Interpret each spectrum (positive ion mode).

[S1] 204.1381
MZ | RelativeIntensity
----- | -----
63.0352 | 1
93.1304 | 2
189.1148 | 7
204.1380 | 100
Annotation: Likely formula C13H17NO ([M+H]+, ion C13H18NO+). Estimated probability 0.73. Retention time: 198 s.
Chance of each structure for C13H17NO [M+H]+: COc1cc2c3c(c1)CCCN3CCC2, p=10%; something else, p=90%
Peak assignments: 189.1148 = C12H15NO+•; 204.1380 = precursor

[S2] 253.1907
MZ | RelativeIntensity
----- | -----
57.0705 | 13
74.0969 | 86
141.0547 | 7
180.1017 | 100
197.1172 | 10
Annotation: Ion formula probably C14H25N2O2+. Estimated probability 0.66. Retention time: 130 s.
Peak assignments: 57.0705 = C4H9+ loss of C10H16N2O2; 74.0969 = C4H12N+ loss of C10H13NO2; 180.1017 = C10H14NO2+ loss of C4H11N

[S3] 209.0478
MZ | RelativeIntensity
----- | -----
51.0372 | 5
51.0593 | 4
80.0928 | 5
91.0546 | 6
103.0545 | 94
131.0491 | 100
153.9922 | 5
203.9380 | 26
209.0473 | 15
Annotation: Low-mass fragments fit 103.0545 C8H7+, 91.0546 C7H7+. Candidate ion formulas, none certain: C10H10ClN2O+, score 0.41. Retention time: 163 s.

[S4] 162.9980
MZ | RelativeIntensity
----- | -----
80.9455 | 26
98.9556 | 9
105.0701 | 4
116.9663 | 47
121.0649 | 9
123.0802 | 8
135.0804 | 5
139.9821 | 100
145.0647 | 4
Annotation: Likely inorganic or metal-containing ion. Estimated probability 0.80. Retention time: 185 s.

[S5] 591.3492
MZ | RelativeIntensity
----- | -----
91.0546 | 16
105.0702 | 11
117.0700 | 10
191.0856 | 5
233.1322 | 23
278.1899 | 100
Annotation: Candidate ion formulas, none certain: C29H55N2O6S2+, score 0.61; C28H51N2O11+, score 0.11. Under C29H55N2O6S2+: fragment formulas: 278.1899 C20H24N+, 117.0700 C9H9+, 105.0702 C8H9+, 91.0546 C7H7+. Retention time: 200 s.

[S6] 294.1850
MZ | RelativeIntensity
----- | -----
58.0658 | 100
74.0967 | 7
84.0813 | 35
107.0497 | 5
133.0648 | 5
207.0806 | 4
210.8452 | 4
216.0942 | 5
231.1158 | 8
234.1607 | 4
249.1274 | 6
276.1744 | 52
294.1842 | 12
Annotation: Tentatively E-10-Hydroxyamitriptyline, CN(C)CCC=C1c2ccccc2CC(O)c2ccccc21 (C20H23NO, [M+H]+). Estimated probability 0.69. Retention time: 182 s.
Chance of each structure for C20H23NO [M+H]+: E-10-Hydroxyamitriptyline, CN(C)CCC=C1c2ccccc2CC(O)c2ccccc21, p=69%; CN(C)CCCC1(O)c2ccccc2C=Cc2ccccc21, p=7%; something else, p=24%
Peak assignments: 58.0658 = C3H8N+; 74.0967 = C4H12N+; 84.0813 = C5H10N+; 107.0497 = C7H7O+ loss of C13H17N; 133.0648 = C9H9O+ loss of C11H15N; 207.0806 = C15H11O+ loss of C5H13N; 249.1274 = C18H17O+ loss of C2H7N; 276.1744 = C20H22N+ loss of H2O; 294.1842 = precursor

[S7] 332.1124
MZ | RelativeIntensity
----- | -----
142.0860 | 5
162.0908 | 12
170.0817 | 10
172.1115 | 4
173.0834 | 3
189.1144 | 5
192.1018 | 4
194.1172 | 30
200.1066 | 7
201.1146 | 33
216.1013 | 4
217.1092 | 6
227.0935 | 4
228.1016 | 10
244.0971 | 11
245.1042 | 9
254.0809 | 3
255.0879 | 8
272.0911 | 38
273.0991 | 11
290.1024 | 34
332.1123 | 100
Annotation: Ion formula probably C17H18NO6+. Estimated probability 0.78. Retention time: 168 s.
Peak assignments: 142.0860 = C7H12NO2+ loss of C10H6O4; 162.0908 = C10H12NO+ loss of C7H6O5; 170.0817 = C8H12NO3+ loss of C9H6O3; 172.1115 = C12H14N+ loss of C5H4O6; 189.1144 = C12H15NO+•; 192.1018 = C11H14NO2+ loss of C6H4O4; 200.1066 = C13H14NO+ loss of C4H4O5; 201.1146 = C13H15NO+•; 216.1013 = C13H14NO2+ loss of C4H4O4; 217.1092 = C13H15NO2+•; 228.1016 = C14H14NO2+ loss of C3H4O4; 244.0971 = C14H14NO3+ loss of C3H4O3; 245.1042 = C14H15NO3+•; 254.0809 = C15H12NO3+ loss of C2H6O3; 272.0911 = C15H14NO4+ loss of C2H4O2; 273.0991 = C15H15NO4+•; 290.1024 = C15H16NO5+ loss of C2H2O; 332.1123 = precursor

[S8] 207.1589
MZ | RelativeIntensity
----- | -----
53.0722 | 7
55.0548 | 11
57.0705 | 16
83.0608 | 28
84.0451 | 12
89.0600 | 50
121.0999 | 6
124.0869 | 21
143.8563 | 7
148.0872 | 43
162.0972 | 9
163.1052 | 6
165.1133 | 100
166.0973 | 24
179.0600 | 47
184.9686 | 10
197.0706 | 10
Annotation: Likely formula C10H22O4 ([M+H]+, ion C10H23O4+). Retention time: 128 s.

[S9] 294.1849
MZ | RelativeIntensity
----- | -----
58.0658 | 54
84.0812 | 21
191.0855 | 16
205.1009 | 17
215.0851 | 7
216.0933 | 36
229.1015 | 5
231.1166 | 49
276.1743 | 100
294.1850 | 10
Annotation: Likely E-10-Hydroxyamitriptyline, CN(C)CCC=C1c2ccccc2CC(O)c2ccccc21 (C20H23NO, [M+H]+). Class: Dibenzocycloheptenes. Estimated probability 0.72. Retention time: 145 s.
Chance of each structure for C20H23NO [M+H]+: E-10-Hydroxyamitriptyline, CN(C)CCC=C1c2ccccc2CC(O)c2ccccc21, p=72%; CN(C)CCCC1(O)c2ccccc2C=Cc2ccccc21, p=5%; something else, p=23%
Peak assignments: 58.0658 = C3H8N+ dimethyliminium; 84.0812 = C5H10N+; 191.0855 = C15H11+ loss of C5H13NO; 205.1009 = C16H13+ loss of C4H11NO; 216.0933 = C17H12+•; 231.1166 = C18H15+ loss of C2H9NO; 276.1743 = C20H22N+ loss of H2O; 294.1850 = precursor

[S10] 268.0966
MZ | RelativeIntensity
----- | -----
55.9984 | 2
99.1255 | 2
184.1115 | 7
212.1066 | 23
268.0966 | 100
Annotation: Composition C16H14NO3+; not identified further. Estimated probability 0.92. Retention time: 180 s.
Chance of each structure for C16H15NO4 [M+H-H2O]+: Coumarin 343, O=C(O)c1cc2cc3c4c(c2oc1=O)CCCN4CCC3, p=30%; something else, p=70%
Peak assignments: 184.1115 = C13H14N+ loss of C3O3; 212.1066 = C14H14NO+ loss of C2O2; 268.0966 = precursor

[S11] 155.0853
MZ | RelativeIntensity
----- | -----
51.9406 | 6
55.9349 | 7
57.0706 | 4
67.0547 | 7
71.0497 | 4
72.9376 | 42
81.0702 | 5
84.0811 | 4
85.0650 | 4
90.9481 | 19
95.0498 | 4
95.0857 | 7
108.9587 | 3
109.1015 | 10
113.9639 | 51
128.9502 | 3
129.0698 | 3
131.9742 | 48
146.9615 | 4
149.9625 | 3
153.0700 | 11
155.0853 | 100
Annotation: Composition C12H11+; not identified further. May be an in-source fragment. Some main peaks are unassigned, so the spectrum may be mixed. Retention time: 200 s.

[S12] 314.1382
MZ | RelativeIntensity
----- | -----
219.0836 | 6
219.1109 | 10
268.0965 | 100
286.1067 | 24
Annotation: Likely Coumarin 314, CCOC(=O)c1cc2cc3c4c(c2oc1=O)CCCN4CCC3 (C18H19NO4, [M+H]+). Class: Coumarins and derivatives. Estimated probability 0.88. Retention time: 192 s.
Chance of each structure for C18H19NO4 [M+H]+: Coumarin 314, CCOC(=O)c1cc2cc3c4c(c2oc1=O)CCCN4CCC3, p=88%; something else, p=12%
Peak assignments: 268.0965 = C16H14NO3+ loss of C2H6O

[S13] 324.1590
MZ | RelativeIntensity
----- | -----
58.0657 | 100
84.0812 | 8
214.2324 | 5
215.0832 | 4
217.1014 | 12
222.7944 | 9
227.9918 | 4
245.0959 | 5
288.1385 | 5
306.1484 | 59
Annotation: Likely formula C20H21NO3 ([M+H]+, ion C20H22NO3+). Estimated probability 0.85. Retention time: 152 s.
Peak assignments: 58.0657 = C3H8N+; 84.0812 = C5H10N+; 217.1014 = C17H13+ loss of C3H9NO3; 245.0959 = C18H13O+ loss of C2H9NO2; 288.1385 = C20H18NO+ loss of 2 H2O; 306.1484 = C20H20NO2+ loss of H2O

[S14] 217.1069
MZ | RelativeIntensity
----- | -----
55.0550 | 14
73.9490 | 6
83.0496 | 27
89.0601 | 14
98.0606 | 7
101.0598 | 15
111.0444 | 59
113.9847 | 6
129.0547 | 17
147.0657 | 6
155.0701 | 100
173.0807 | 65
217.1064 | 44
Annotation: Tentatively Lactone G (AA-DEG), O=C1CCCCC(=O)OCCOCCO1 (C10H16O5, [M+H]+). Estimated probability 0.61. Retention time: 135 s.
Chance of each structure for C10H16O5 [M+H]+: Lactone G (AA-DEG), O=C1CCCCC(=O)OCCOCCO1, p=61%; something else, p=39%
Peak assignments: 55.0550 = C4H7+ loss of C6H10O5; 83.0496 = C5H7O+ loss of C5H10O4; 89.0601 = C4H9O2+ loss of C6H8O3; 101.0598 = C5H9O2+ loss of C5H8O3; 111.0444 = C6H7O2+ loss of C4H10O3; 129.0547 = C6H9O3+ loss of C4H8O2; 147.0657 = C6H11O4+ loss of C4H6O; 155.0701 = C8H11O3+ loss of C2H6O2; 173.0807 = C8H13O4+ loss of C2H4O; 217.1064 = precursor

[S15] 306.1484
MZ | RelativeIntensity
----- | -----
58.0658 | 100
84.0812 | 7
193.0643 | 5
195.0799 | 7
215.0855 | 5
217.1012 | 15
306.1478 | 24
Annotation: Ion formula probably C20H20NO2+. Estimated probability 0.57. Retention time: 152 s.
Peak assignments: 58.0658 = C3H8N+; 84.0812 = C5H10N+; 193.0643 = C14H9O+ loss of C6H11NO; 195.0799 = C14H11O+ loss of C6H9NO; 215.0855 = C17H11+ loss of C3H9NO2; 217.1012 = C17H13+ loss of C3H7NO2; 306.1478 = precursor

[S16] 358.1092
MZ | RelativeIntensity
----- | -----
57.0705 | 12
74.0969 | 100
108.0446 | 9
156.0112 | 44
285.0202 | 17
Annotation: Low-mass fragments fit 108.0446 C6H6NO+, 74.0969 C4H12N+. Retention time: 137 s.

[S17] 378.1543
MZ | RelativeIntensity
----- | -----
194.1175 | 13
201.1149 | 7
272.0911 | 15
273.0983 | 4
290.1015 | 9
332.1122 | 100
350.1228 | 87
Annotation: Ion formula probably C19H24NO7+. Retention time: 168 s.

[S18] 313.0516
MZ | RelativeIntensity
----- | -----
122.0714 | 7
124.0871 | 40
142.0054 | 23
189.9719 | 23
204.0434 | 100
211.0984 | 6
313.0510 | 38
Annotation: Composition C12H14ClN4O2S+; not identified further. Retention time: 173 s.

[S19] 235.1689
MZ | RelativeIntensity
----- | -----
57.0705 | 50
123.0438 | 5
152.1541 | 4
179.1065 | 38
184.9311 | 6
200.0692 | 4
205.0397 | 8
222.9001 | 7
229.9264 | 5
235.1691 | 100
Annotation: Tentatively 3,5-Ditert-butyl-4-hydroxybenzaldehyde, CC(C)(C)c1cc(C=O)cc(C(C)(C)C)c1O or a related isomer (C15H22O2, [M+H]+). Estimated probability 0.57. Retention time: 139 s.
Chance of each structure for C15H22O2 [M+H]+: 3,5-Ditert-butyl-4-hydroxybenzaldehyde, CC(C)(C)c1cc(C=O)cc(C(C)(C)C)c1O, p=43%; 3,5-Di-tert-butylsalicylaldehyde, CC(C)(C)c1cc(C=O)c(O)c(C(C)(C)C)c1, p=6%; something else, p=51%
Peak assignments: 57.0705 = C4H9+ loss of C11H14O2; 123.0438 = C7H7O2+ loss of C8H16; 179.1065 = C11H15O2+ loss of C4H8; 235.1691 = precursor

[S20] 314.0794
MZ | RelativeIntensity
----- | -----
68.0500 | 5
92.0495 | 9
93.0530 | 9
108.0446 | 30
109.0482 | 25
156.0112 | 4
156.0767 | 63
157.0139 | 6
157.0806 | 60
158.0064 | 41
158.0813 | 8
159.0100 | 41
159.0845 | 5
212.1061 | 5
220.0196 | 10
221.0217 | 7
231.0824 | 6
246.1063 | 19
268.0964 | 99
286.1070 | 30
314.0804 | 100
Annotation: Low-mass fragments fit 156.0767 C6H10N3O2+, 108.0446 C6H6NO+, 92.0495 C6H6N+. Retention time: 188 s.

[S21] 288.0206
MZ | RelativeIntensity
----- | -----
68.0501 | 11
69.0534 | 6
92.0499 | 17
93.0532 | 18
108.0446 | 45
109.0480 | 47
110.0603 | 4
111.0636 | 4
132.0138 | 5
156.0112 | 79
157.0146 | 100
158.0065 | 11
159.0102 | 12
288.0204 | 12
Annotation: Composition C10H11ClN3O3S+; not identified further. Estimated probability 0.92. Retention time: 137 s.
Peak assignments: 68.0501 = C4H6N+; 92.0499 = C6H6N+ loss of C4H5ClN2O3S; 108.0446 = C6H6NO+ loss of C4H5ClN2O2S; 110.0603 = C6H8NO+ loss of C4H3ClN2O2S; 156.0112 = C6H6NO2S+ loss of C4H5ClN2O; 159.0102 = C4H5N3O2S+•; 288.0204 = precursor

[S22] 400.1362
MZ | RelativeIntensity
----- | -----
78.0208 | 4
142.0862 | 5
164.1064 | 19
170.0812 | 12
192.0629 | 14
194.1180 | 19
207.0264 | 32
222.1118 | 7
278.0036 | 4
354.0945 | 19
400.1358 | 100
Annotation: Ion formula probably C19H23NNaO7+. This ion alone may not settle the call. Estimated probability 0.74. Retention time: 168 s.
Peak assignments: 142.0862 = C7H12NO2+; 164.1064 = C10H14NO+; 170.0812 = C8H12NO3+; 192.0629 = C8H11NNaO3+; 194.1180 = C11H16NO2+; 207.0264 = C8H8NaO5+ loss of C11H15NO2; 222.1118 = C12H16NO3+ loss of C7H7NaO4; 354.0945 = C17H17NNaO6+ loss of C2H6O; 400.1358 = precursor

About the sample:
Instrument: Q Exactive HF
Run type: pooled QC
Project: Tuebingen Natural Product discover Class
